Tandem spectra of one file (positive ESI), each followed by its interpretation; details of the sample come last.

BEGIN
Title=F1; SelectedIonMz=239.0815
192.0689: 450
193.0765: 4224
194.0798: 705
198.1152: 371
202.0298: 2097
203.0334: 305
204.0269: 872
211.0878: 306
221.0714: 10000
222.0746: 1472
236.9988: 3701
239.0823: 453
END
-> Ion formula probably C14H11N2O2+. The call may need more than this one scan. It comes off at 728 s.
Assigned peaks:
193.0765 C13H9N2+ (CH2O2 lost)
221.0714 C14H9N2O+ (H2O lost)
239.0823 C14H11N2O2+ precursor
Chance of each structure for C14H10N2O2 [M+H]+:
6-methylphenazine-1-carboxylic acid, Cc1cccc2nc3c(C(=O)O)cccc3nc12, p=7%
CC(=O)c1cccc2nc3c(O)cccc3nc12 (in silico), p=7%
not listed, p=86%

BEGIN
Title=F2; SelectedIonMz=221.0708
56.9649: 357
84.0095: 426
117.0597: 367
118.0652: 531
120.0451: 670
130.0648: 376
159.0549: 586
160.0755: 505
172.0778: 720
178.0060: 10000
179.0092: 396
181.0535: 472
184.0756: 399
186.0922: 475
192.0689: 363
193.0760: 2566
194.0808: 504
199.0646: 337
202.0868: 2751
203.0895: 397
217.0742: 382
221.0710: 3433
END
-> Reads as calcium adduct ion (CaC10H15NO2+). It comes off at 730 s.

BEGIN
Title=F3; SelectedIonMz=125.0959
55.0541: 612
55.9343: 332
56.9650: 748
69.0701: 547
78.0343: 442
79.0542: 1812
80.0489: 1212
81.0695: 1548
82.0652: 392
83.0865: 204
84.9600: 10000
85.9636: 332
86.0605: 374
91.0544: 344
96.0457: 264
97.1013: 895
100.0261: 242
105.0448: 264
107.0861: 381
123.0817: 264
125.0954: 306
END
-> Ion C8H13O+, likely [M+H]+ of C8H12O; structure open. Some main peaks are unassigned, so the spectrum may be mixed. It comes off at 733 s.

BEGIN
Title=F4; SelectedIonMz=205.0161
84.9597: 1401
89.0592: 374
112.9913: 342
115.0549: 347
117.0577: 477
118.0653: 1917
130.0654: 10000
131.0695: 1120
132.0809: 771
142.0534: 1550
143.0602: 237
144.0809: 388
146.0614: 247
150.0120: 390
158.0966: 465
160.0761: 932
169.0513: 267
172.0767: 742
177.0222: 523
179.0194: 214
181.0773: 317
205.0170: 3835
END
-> No annotation. It comes off at 739 s.

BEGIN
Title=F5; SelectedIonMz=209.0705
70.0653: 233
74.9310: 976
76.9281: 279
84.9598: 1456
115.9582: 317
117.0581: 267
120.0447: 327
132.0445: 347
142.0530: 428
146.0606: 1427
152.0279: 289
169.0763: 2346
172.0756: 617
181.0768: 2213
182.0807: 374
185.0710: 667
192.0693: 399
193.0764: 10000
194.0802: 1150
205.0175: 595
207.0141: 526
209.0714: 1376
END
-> Ion formula C13H9N2O+; adduct and structure open. It comes off at 741 s.

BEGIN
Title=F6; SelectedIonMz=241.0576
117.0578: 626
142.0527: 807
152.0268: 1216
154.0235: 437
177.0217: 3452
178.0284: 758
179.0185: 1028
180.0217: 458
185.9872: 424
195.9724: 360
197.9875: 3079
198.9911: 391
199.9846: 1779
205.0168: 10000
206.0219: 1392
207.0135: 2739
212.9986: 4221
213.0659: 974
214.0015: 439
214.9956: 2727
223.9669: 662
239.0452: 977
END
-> Ion formula probably C11H10N2NaO3+. This ion alone may not settle the call. Some main peaks are unassigned, so the spectrum may be mixed. It comes off at 747 s.

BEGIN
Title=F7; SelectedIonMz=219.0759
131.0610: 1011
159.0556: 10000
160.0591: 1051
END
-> Ion C11H11N2O3+, likely [M+H]+ of C11H10N2O3; structure open. It comes off at 750 s.
Assigned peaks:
131.0610 C8H7N2+ (C3H4O3 lost)
159.0556 C9H7N2O+ (C2H4O2 lost)
Chance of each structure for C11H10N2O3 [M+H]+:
methyl 2-(3-cyano-N-methylanilino)-2-oxoacetate, COC(=O)C(=O)N(C)c1cccc(C#N)c1, p=11%
methyl 2-(2-cyano-N-methylanilino)-2-oxoacetate, COC(=O)C(=O)N(C)c1ccccc1C#N, p=6%
methyl 2-(4-cyano-N-methylanilino)-2-oxoacetate, COC(=O)C(=O)N(C)c1ccc(C#N)cc1, p=4%
methyl 2-(1H-indol-3-ylamino)-2-oxoacetate, COC(=O)C(=O)Nc1c[nH]c2ccccc12, p=4%
not listed, p=75%

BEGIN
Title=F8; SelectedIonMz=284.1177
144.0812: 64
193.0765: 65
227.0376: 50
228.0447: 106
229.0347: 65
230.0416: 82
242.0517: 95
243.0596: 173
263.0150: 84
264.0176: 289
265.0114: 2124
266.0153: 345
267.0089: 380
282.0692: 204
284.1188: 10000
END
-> Ion formula C19H14N3+; adduct and structure open. This scan alone may not settle the call. It comes off at 751 s.

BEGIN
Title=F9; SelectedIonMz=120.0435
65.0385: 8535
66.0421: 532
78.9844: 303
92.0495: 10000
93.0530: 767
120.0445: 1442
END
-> [M+H-H2O]+ of C7H7NO2; probably 2-Aminobenzoic acid, Nc1ccccc1C(=O)O or a near isomer. It comes off at 753 s.
Assigned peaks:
65.0385 C5H5+ (C2HNO lost)
92.0495 C6H6N+ (CO lost)
120.0445 C7H6NO+ precursor
Chance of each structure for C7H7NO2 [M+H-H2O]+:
2-Aminobenzoic acid, Nc1ccccc1C(=O)O, p=47%
not listed, p=53%

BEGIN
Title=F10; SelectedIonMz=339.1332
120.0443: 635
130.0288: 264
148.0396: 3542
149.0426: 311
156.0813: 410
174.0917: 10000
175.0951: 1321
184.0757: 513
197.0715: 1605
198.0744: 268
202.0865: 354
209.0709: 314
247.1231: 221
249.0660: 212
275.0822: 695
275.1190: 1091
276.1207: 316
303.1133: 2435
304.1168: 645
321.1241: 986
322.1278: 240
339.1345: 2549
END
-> Ion C19H19N2O4+, likely [M+H]+ of C19H18N2O4; structure open. It comes off at 753 s.
Assigned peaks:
120.0443 C7H6NO+
148.0396 C8H6NO2+
156.0813 C11H10N+
174.0917 C11H12NO+
184.0757 C12H10NO+
197.0715 C12H9N2O+
275.0822 C17H11N2O2+ (C2H8O2 lost)
275.1190 C18H15N2O+ (CH2O2 + H2O lost)
303.1133 C19H15N2O2+ (2 H2O lost)
321.1241 C19H17N2O3+ (H2O lost)
339.1345 C19H19N2O4+ precursor

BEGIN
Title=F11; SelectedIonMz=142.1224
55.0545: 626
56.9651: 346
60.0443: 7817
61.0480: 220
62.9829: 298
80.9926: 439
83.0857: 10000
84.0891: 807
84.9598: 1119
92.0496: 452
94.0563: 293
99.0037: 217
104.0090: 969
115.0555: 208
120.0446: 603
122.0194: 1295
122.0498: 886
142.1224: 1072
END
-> Ion C8H16NO+, likely [M+H]+ of C8H15NO; structure open. It comes off at 760 s.
Assigned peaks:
55.0545 C4H7+ (C4H9NO lost)
60.0443 C2H6NO+ (C6H10 lost)
83.0857 C6H11+ (C2H5NO lost)
142.1224 C8H16NO+ precursor
Chance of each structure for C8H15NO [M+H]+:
N-Cyclohexylacetamide, CC(=O)NC1CCCCC1, p=26%
not listed, p=74%

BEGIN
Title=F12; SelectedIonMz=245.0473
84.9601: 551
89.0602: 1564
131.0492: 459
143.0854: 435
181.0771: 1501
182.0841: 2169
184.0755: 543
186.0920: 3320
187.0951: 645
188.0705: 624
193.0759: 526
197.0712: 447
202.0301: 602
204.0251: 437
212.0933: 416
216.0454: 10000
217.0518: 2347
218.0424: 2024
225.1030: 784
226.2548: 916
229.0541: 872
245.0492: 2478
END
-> Ion C13H10ClN2O+, likely [M+H]+ of C13H9ClN2O; structure open. It comes off at 769 s.
Assigned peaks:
131.0492 C9H7O+
181.0771 C12H9N2+ (CHClO lost)
182.0841 C12H10N2+•
184.0755 C12H10NO+ (CClN lost)
193.0759 C13H9N2+ (HClO lost)
197.0712 C12H9N2O+ (CHCl lost)
216.0454 C12H9ClN2+•
217.0518 C12H10ClN2+ (CO lost)
245.0492 C13H10ClN2O+ precursor

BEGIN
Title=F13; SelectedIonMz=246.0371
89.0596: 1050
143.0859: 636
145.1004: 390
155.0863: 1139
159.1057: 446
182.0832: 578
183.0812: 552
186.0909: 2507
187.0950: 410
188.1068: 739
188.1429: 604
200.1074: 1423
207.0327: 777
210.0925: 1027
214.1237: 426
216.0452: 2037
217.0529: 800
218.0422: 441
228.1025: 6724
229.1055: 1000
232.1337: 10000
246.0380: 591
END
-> Small ions: 89.0596 C4H9O2+. It comes off at 773 s.

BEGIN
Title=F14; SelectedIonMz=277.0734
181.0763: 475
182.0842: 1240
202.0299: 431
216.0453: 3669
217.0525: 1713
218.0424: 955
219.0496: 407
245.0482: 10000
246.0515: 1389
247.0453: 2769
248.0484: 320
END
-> Ion formula probably C14H14ClN2O2+. It comes off at 773 s.
Assigned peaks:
181.0763 C12H9N2+ (C2H5ClO2 lost)
182.0842 C12H10N2+•
216.0453 C12H9ClN2+•
217.0525 C12H10ClN2+ (C2H4O2 lost)
245.0482 C13H10ClN2O+ (CH4O lost)

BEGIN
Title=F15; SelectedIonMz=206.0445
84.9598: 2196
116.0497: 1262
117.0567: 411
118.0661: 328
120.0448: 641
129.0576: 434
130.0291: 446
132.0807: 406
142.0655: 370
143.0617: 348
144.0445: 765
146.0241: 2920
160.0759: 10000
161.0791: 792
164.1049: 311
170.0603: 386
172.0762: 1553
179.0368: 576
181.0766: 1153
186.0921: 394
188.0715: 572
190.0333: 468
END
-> Ion C10H8NO4+, likely [M+H]+ of C10H7NO4; structure open. Some main peaks are unassigned, so the spectrum may be mixed. It comes off at 775 s.

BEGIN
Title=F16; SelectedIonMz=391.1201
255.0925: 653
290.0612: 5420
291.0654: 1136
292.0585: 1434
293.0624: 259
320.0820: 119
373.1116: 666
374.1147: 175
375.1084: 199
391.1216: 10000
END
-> Precursor loses H2O to 373.1116. Formula candidates: C19H21FN2O4P+, score 0.52. If right, neutral C19H20FN2O4P, [M+H]+. It comes off at 778 s.

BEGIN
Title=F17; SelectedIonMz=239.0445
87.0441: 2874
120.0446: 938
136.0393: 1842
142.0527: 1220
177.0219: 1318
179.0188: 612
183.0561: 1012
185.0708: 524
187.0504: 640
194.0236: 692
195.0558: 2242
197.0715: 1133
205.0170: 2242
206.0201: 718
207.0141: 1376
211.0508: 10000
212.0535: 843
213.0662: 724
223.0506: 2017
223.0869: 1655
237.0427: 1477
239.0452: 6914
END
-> Ion formula C13H7N2O3+; adduct and structure open. This scan alone may not settle the call. It comes off at 784 s.
Assigned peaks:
183.0561 C11H7N2O+ (C2O2 lost)
195.0558 C12H7N2O+ (CO2 lost)
211.0508 C12H7N2O2+ (CO lost)
Chance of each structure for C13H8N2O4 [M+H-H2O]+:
Phenacein, O=C(O)c1cc(O)cc2nc3c(O)cccc3nc12, p=6%
2,9-dihydroxyphenazine-1-carboxylic acid, O=C(O)c1c(O)ccc2nc3cccc(O)c3nc12, p=5%
not listed, p=89%

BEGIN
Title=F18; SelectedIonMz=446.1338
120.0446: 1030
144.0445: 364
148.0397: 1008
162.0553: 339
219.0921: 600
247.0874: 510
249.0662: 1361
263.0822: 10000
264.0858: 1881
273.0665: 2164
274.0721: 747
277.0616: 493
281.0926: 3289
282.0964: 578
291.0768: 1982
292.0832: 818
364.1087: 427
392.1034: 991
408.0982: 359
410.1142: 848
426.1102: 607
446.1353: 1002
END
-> Ion C24H20N3O6+, likely [M+H]+ of C24H19N3O6; structure open. It comes off at 786 s.
Assigned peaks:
120.0446 C7H6NO+
148.0397 C8H6NO2+
219.0921 C15H11N2+
247.0874 C16H11N2O+
249.0662 C15H9N2O2+
263.0822 C16H11N2O2+
273.0665 C17H9N2O2+
277.0616 C16H9N2O3+
281.0926 C16H13N2O3+
291.0768 C17H11N2O3+
364.1087 C23H14N3O2+ (CH6O4 lost)
392.1034 C24H14N3O3+ (3 H2O lost)
410.1142 C24H16N3O4+ (2 H2O lost)
446.1353 C24H20N3O6+ precursor

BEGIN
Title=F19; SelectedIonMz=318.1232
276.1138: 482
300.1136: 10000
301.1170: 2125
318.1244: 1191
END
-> Ion formula probably C19H16N3O2+. It comes off at 795 s.
Assigned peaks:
276.1138 C17H14N3O+ (C2H2O lost)
300.1136 C19H14N3O+ (H2O lost)
318.1244 C19H16N3O2+ precursor

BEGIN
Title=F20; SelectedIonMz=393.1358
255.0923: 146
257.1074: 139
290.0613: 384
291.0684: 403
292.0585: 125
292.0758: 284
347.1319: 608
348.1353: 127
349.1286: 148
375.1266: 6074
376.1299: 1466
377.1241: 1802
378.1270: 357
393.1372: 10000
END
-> Precursor loses H2O to 375.1266, CH2O2 to 347.1319. Formula candidates: C19H23FN2O4P+, score 0.34. It comes off at 796 s.

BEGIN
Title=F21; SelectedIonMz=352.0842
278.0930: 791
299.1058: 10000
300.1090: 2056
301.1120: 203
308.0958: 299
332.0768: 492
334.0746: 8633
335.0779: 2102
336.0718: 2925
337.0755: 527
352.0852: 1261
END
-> Ion formula probably C19H15ClN3O2+. It comes off at 799 s.
Assigned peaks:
278.0930 C16H12N3O2+ (C3H3Cl lost)
299.1058 C19H13N3O+•
334.0746 C19H13ClN3O+ (H2O lost)
352.0852 C19H15ClN3O2+ precursor

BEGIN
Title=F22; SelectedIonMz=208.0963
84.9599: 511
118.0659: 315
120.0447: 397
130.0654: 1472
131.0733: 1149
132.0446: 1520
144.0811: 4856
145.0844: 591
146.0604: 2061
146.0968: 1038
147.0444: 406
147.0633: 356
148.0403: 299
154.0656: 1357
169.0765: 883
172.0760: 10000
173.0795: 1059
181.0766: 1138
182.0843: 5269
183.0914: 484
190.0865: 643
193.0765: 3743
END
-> Ion C11H14NO3+, likely [M+H]+ of C11H13NO3; structure open. It comes off at 808 s.
Assigned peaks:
130.0654 C9H8N+ (C2H6O3 lost)
131.0733 C9H9N+•
132.0446 C8H6NO+ (C3H8O2 lost)
144.0811 C10H10N+ (CH2O2 + H2O lost)
146.0604 C9H8NO+ (C2H6O2 lost)
146.0968 C10H12N+ (CH2O3 lost)
147.0444 C9H7O2+ (C2H7NO lost)
154.0656 C11H8N+ (3 H2O lost)
172.0760 C11H10NO+ (2 H2O lost)
190.0865 C11H12NO2+ (H2O lost)

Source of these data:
Species: Pseudomonas aurantiaca
Instrument: maXis
Preparation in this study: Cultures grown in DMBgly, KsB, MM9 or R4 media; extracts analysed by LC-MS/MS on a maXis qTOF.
Strain: PB-St2
Dataset: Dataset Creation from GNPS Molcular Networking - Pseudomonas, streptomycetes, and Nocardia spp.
Keywords: paired omics, Pseudomonas, Nocardia, Streptomycetes
